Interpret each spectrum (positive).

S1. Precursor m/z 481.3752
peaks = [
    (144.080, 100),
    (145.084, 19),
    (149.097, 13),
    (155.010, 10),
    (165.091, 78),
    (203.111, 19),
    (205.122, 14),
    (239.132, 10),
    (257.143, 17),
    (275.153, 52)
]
Small ions: 144.080 C10H10N+. Elutes at 8.3 min.

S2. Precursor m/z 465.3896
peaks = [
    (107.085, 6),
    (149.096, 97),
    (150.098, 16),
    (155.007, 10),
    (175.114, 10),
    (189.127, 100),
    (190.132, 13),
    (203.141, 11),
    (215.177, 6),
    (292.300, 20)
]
C29H53O4+; most likely C29H52O4 as [M+H]+. No structure assigned. A better scan would help confirm this. Elutes at 8.1 min.
Peaks: 107.085 = C8H11+; 149.096 = C10H13O+; 189.127 = C13H17O+

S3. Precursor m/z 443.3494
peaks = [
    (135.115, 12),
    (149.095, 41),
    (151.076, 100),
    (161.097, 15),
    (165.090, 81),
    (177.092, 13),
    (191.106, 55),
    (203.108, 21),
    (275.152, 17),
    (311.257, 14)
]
C29H47O3+; most likely C29H46O3 as [M+H]+. No structure assigned. Elutes at 8.3 min.
Peaks: 149.095 = C10H13O+; 151.076 = C9H11O2+; 165.090 = C10H13O2+; 191.106 = C12H15O2+; 311.257 = C19H35O3+

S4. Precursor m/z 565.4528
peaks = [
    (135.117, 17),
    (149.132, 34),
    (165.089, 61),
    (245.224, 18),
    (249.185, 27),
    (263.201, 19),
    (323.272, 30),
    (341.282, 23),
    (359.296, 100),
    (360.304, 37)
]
Small ions: 149.132 C11H17+, 135.117 C10H15+. Elutes at 8.4 min.

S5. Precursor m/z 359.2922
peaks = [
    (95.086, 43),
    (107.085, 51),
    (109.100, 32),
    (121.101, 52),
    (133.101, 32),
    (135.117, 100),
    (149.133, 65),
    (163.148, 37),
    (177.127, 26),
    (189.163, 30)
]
Tentatively Lithocholic acid, CC(CCC(=O)O)C1CCC2C3CCC4CC(O)CCC4(C)C3CCC12C or a related isomer (C24H40O3, [M+H-H2O]+). Class: Steroids and steroid derivatives. Elutes at 8.4 min.
Peaks: 95.086 = C7H11+; 107.085 = C8H11+; 121.101 = C9H13+; 133.101 = C10H13+; 135.117 = C10H15+; 149.133 = C11H17+; 163.148 = C12H19+; 177.127 = C12H17O+; 189.163 = C14H21+
Ranked candidates for C24H40O3 [M+H-H2O]+: Lithocholic acid, CC(CCC(=O)O)C1CCC2C3CCC4CC(O)CCC4(C)C3CCC12C: 0.47; CC(CCC(=O)O)C1CCC2C3CCC4CCCC(O)C4(C)C3CCC12C: 0.04; CC(CCC1CCC2C3CCC4CC(O)CCC4(C)C3CCC12C)C(=O)O: 0.03; not listed: 0.46

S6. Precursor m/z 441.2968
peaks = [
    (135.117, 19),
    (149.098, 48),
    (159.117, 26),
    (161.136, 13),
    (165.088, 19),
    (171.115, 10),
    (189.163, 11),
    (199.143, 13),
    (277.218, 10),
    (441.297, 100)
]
Ion formula probably C28H41O4+. Elutes at 8.2 min.

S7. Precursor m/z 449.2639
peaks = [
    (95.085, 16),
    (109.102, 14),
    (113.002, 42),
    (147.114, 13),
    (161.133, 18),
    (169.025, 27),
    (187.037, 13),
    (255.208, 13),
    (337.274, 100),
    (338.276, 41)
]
Tentatively CCCCCC=CCC=CCCCCCCCC(=O)OCC(O)COP(=O)(O)OC or a related isomer (C22H41O7P, [M+H]+). Elutes at 8.1 min.
Peaks: 95.085 = C7H11+; 169.025 = C4H10O5P+; 187.037 = C4H12O6P+; 337.274 = C21H37O3+
Ranked candidates for C22H41O7P [M+H]+: CCCCCC=CCC=CCCCCCCCC(=O)OCC(O)COP(=O)(O)OC: 0.35; not listed: 0.65

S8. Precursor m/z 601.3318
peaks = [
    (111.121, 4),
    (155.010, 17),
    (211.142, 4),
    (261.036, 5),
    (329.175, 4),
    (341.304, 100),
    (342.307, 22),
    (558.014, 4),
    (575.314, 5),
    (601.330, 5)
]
Probably LPI 18:0, C27H53O12P, as [M+H]+. A better scan would help confirm this. Elutes at 8.3 min.
Peaks: 155.010 = C3H8O5P+; 261.036 = C6H14O9P+; 329.175 = C20H25O4+; 341.304 = C21H41O3+; 601.330 = precursor

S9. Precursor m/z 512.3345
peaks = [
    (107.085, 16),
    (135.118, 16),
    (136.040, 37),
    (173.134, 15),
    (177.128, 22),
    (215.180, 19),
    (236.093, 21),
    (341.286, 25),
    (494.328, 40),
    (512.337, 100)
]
Ion formula probably C31H46NO5+. A better scan would help confirm this. Elutes at 8.5 min.

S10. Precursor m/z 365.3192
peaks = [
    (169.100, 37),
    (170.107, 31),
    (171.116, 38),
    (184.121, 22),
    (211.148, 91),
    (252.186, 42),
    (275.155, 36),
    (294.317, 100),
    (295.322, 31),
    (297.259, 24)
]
Ion formula probably C27H41+. A better scan would help confirm this. Elutes at 8.3 min.

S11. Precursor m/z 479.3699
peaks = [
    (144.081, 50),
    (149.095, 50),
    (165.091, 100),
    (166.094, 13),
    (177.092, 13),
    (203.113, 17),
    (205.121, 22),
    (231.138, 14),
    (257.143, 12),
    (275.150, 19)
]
C29H51O5+; most likely C29H50O5 as [M+H]+. No structure assigned. Elutes at 8.3 min.
Peaks: 149.095 = C10H13O+; 165.091 = C10H13O2+; 205.121 = C13H17O2+; 231.138 = C15H19O2+
Ranked candidates for C29H50O5 [M+H]+: Cc1c(C)c2c(c(C)c1O)CCC(C)(CCCC(C)CCCC(C)(O)CCC(O)C(C)(C)O)O2: 0.30; Cc1c(C)c2c(c(C)c1O)CCC(C)(CCCC(CO)CCCC(CO)CCCC(C)CO)O2: 0.12; CCC(O)C(O)CCC(C)(O)CCCC(C)CCCC1(C)CCc2c(C)c(O)c(C)c(C)c2O1: 0.06; not listed: 0.52

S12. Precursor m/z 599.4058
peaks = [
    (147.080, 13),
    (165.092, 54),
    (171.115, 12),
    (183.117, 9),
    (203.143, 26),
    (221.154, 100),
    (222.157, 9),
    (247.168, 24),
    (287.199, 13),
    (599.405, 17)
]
Ion formula probably C40H55O4+. This spectrum alone may not be enough to confirm it. Elutes at 8.4 min.
Peaks: 147.080 = C10H11O+; 183.117 = C14H15+; 203.143 = C14H19O+; 221.154 = C14H21O2+; 247.168 = C16H23O2+; 287.199 = C19H27O2+; 599.405 = precursor

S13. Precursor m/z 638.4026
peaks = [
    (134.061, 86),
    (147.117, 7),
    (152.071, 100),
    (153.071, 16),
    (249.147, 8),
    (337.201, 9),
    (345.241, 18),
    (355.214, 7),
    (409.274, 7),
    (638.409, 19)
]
Ion formula probably C38H56NO7+. A better scan would help confirm this. Elutes at 8.1 min.
Peaks: 147.117 = C11H15+; 152.071 = C8H10NO2+; 249.147 = C15H21O3+; 337.201 = C19H29O5+; 345.241 = C22H33O3+; 409.274 = C27H37O3+; 638.409 = precursor
Ranked candidates for C38H55NO7 [M+H]+: CNc1ccccc1C(=O)OC1CC2(C)C(O)CC3(C)C(C(=O)CC4C5(C)CCC(O)C(C)(CO)C5CCC43C)C2CC1(C)C=O: 0.11; CNc1ccccc1C(=O)OC1CC2(C)C(O)CC3(C)C4(C)CCC5C(C)(CO)C(O)CCC5(C)C4CC4OC43C2CC1(C)C=O: 0.07; not listed: 0.82

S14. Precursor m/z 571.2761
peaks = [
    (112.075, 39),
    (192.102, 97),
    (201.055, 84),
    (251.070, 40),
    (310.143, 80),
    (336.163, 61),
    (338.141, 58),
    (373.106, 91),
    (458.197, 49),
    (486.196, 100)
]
Composition C34H39N2O6+; not identified further. Elutes at 8.2 min.
Peaks: 112.075 = C6H10NO+; 192.102 = C11H14NO2+; 201.055 = C12H9O3+; 251.070 = C16H11O3+; 310.143 = C19H20NO3+; 336.163 = C24H20N2+•; 338.141 = C23H18N2O+•; 373.106 = C23H17O5+; 458.197 = C31H26N2O2+•

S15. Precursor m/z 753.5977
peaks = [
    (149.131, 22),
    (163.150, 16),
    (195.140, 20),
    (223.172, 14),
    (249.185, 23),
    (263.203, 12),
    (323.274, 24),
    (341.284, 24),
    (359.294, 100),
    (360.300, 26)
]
Ion formula probably C48H81O6+. This ion alone may not settle the call. Elutes at 8.4 min.
Peaks: 249.185 = C16H25O2+; 323.274 = C24H35+; 341.284 = C24H37O+; 359.294 = C24H39O2+

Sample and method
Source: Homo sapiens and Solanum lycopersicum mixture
Instrument: maXis
Preparation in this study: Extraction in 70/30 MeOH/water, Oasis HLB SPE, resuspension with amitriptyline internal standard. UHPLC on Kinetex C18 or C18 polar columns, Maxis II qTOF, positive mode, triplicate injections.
Run details: serum percent: 20; material: mixture of human serum (NIST SRM 1950), human fecal extracts and tomato seedling extract; extract: 70/30 methanol/water, SPE Oasis HLB
Dataset: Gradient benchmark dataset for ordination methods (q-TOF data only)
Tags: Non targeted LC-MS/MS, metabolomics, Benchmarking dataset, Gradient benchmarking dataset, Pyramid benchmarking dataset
